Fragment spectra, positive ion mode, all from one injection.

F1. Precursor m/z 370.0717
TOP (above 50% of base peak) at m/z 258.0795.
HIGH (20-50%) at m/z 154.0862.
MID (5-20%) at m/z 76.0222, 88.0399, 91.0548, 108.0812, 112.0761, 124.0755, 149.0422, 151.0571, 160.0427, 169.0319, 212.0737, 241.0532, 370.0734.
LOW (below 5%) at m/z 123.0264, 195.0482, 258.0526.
Fragments with one fitting formula: 154.0862 C8H12NO2+, 124.0755 C7H10NO+, 112.0761 C6H10NO+, 108.0812 C7H10N+, 91.0548 C7H7+, 88.0399 C3H6NO2+. Formula candidates: C17H17NNaO5S+ (score 0.21, explains 84%). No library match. Observed at 953 s.

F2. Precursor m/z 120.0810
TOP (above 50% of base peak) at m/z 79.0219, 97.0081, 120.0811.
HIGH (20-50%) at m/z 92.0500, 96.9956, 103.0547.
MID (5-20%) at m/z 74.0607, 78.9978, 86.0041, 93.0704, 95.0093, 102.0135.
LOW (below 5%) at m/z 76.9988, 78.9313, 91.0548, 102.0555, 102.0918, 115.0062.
Ion formula probably C8H10N+. The call may need more than this one scan. Observed at 957 s.

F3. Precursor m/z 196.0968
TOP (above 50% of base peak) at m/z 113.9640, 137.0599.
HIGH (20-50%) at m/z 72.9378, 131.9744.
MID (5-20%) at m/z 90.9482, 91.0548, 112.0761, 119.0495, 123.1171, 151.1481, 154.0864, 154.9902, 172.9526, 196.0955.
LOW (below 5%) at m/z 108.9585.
[M+H]+ of C10H13NO3; best candidate, uncertain: N-Acetyldopamine, CC(=O)NCCc1ccc(O)c(O)c1. Observed at 952 s.

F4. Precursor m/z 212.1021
TOP (above 50% of base peak) at m/z 212.1040 [C9H14N3O3+ (precursor)].
HIGH (20-50%) at m/z 170.1905, 194.0929 [C9H12N3O2+ loss of H2O].
MID (5-20%) at m/z 70.0659 [C4H8N+], 71.0691, 83.0863 [C6H11+], 86.0970 [C5H12N+], 87.1002, 97.1017 [C7H13+], 98.0608 [C5H8NO+], 114.0667 [C4H8N3O+ loss of C5H6O2], 138.0915 [C8H12NO+ loss of CH2N2O2], 166.0983 [C8H12N3O+ loss of CH2O2].
LOW (below 5%) at m/z 125.0713 [C6H9N2O+ loss of C3H5NO2], 149.1327, 166.0864, 166.1229, 170.1549, 184.1097, 184.1531, 189.0138, 195.0772 [C9H11N2O3+ loss of NH3].
Ion formula probably C9H14N3O3+. Observed at 955 s.

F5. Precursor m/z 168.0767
TOP (above 50% of base peak) at m/z 127.0393, 140.0819 [C6H10N3O+ loss of CO].
HIGH (20-50%) at m/z 84.9604, 109.0289 [C6H5O2+ loss of CH5N3], 126.0553 [C6H8NO2+ loss of CH2N2], 168.0773 [C7H10N3O2+ (precursor)].
MID (5-20%) at m/z 81.0341 [C5H5O+ loss of C2H5N3O], 85.9637, 98.0606 [C5H8NO+ loss of C2H2N2O], 102.9708, 108.0448 [C6H6NO+ loss of CH4N2O], 112.0874 [C5H10N3+ loss of C2O2], 114.0664 [C4H8N3O+ loss of C3H2O], 120.9814, 126.9725, 127.0726, 140.0341, 140.9514, 144.9828, 150.0914, 158.0925.
LOW (below 5%) at m/z 123.0806.
Ion formula C7H10N3O2+; adduct and structure open. Observed at 952 s.

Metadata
Species: Streptomyces clavuligerus
Acquired on: Q Exactive
Study design: Streptomyces species, including clavulanic acid producers, were grown on solid media and extracted with methanol (M) or PBS. Extracts were compared by untargeted LC-MS/MS to link metabolites to biosynthetic gene clusters. Runs include overexpression and knockout strains versus wild type, several media, environmental samples, media controls and blanks.
Extract: PBS
Genotype: wild type
Medium: SY
Study: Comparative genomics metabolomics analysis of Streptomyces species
